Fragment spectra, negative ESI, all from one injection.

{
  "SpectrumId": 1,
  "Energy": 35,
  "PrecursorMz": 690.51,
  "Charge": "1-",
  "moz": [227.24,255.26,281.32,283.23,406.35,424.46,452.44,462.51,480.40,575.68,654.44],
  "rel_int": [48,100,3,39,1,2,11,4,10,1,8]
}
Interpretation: Best ion formula, uncertain: C37H73NO8P-. Confidence 0.59. RT 86.2 min.

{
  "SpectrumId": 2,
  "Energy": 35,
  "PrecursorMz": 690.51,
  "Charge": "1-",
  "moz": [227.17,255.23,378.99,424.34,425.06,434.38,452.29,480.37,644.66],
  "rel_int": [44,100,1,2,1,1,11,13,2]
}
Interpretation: Best ion formula, uncertain: C37H73NO8P-. Confidence 0.78. RT 85.6 min.

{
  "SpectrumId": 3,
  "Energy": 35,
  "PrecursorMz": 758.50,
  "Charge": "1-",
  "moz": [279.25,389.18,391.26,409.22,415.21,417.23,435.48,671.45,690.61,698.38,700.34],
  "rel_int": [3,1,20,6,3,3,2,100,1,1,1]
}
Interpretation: Best ion formula, uncertain: C40H73NO10P-. RT 86.4 min.

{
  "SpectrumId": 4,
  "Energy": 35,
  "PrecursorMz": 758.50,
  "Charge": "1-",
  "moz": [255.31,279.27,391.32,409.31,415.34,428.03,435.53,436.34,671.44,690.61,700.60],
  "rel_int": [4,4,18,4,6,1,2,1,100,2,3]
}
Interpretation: Best ion formula, uncertain: C40H73NO10P-. RT 87.5 min.

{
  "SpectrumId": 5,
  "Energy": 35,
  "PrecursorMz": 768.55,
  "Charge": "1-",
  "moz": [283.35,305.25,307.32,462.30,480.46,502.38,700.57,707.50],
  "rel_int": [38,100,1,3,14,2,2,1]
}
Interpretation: Likely formula C43H80NO8P ([M-H]-, ion C43H79NO8P-). Confidence 0.75. RT 86.1 min.

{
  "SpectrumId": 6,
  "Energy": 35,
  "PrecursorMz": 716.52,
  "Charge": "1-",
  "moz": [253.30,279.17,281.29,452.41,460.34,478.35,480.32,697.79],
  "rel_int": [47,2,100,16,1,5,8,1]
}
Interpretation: Likely formula C39H76NO8P ([M-H]-, ion C39H75NO8P-). A better scan would help confirm this. Confidence 0.93. RT 85.4 min.

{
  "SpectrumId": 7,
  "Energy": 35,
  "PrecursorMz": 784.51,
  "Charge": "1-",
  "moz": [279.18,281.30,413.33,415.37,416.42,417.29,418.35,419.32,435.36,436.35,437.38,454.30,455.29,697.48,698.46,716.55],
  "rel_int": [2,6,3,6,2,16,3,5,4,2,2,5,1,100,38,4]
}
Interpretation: Best ion formula, uncertain: C42H75NO10P-. Confidence 0.68. RT 87.5 min.

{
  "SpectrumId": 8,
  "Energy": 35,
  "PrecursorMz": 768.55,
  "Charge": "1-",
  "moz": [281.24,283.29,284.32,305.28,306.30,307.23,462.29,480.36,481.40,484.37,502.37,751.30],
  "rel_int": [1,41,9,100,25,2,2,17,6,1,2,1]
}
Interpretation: Likely formula C43H80NO8P ([M-H]-, ion C43H79NO8P-). A better scan would help confirm this. Confidence 0.70. RT 86.2 min.

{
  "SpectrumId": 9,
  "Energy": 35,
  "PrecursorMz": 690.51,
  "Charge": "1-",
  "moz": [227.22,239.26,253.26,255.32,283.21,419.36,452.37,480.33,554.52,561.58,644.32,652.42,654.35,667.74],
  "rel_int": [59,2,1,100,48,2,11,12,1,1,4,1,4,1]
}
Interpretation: Best ion formula, uncertain: C37H73NO8P-. A better scan would help confirm this. RT 85.5 min.

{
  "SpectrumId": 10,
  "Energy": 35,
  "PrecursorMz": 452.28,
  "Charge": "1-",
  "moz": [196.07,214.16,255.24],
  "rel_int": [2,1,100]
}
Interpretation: A weak lead: LPE 16:0, C21H44NO7P, [M-H]-. Confidence 0.61. RT 85.8 min.

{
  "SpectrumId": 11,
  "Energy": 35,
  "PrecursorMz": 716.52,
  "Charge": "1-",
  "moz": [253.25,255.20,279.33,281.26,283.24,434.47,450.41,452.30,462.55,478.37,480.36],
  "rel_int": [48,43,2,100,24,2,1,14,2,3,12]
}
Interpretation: Best ion formula, uncertain: C39H75NO8P-. RT 85.5 min.

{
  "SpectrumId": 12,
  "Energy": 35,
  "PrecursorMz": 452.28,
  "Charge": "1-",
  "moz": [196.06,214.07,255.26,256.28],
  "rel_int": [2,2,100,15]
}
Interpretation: Best ion formula, uncertain: C21H43NO7P-. A better scan would help confirm this. RT 85.5 min.

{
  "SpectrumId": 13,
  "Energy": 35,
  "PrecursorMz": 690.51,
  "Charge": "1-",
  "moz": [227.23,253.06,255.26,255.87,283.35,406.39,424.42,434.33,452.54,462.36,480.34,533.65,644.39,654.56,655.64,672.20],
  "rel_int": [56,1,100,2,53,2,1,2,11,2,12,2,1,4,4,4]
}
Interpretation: Best ion formula, uncertain: C37H73NO8P-. RT 86.6 min.

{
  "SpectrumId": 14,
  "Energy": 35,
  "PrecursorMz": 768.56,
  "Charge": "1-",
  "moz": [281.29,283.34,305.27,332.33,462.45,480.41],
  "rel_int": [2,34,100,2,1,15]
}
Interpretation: Likely formula C43H80NO8P ([M-H]-, ion C43H79NO8P-). A better scan would help confirm this. Confidence 0.70. RT 86.0 min.

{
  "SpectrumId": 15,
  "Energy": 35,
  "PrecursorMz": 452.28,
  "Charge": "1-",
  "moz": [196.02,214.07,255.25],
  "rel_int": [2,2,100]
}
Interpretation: Best ion formula, uncertain: C21H43NO7P-. A better scan would help confirm this. RT 85.4 min.

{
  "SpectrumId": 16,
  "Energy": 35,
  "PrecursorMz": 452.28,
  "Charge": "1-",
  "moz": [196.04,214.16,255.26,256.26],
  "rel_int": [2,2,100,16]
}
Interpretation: A weak lead: LPE 16:0, C21H44NO7P, [M-H]-. A better scan would help confirm this. Confidence 0.61. RT 85.6 min.

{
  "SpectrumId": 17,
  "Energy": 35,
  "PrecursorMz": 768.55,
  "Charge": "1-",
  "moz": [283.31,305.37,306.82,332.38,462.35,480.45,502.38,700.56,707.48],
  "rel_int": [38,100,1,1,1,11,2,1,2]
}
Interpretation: Best ion formula, uncertain: C43H79NO8P-. A better scan would help confirm this. RT 86.0 min.

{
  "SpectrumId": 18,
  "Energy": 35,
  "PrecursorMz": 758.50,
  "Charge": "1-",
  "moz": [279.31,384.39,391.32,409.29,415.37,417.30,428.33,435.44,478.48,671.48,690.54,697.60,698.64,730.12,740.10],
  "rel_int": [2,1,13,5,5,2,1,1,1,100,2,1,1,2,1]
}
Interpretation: Best ion formula, uncertain: C40H73NO10P-. A better scan would help confirm this. RT 86.3 min.

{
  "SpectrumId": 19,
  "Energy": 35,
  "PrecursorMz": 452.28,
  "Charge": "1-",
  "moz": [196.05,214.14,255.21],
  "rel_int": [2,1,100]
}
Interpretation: Best ion formula, uncertain: C21H43NO7P-. A better scan would help confirm this. RT 85.8 min.

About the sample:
Listed for the study as a whole: food metagenome, blank sample
Acquired on: LTQ-FT (Thermo Fisher Scientific)
This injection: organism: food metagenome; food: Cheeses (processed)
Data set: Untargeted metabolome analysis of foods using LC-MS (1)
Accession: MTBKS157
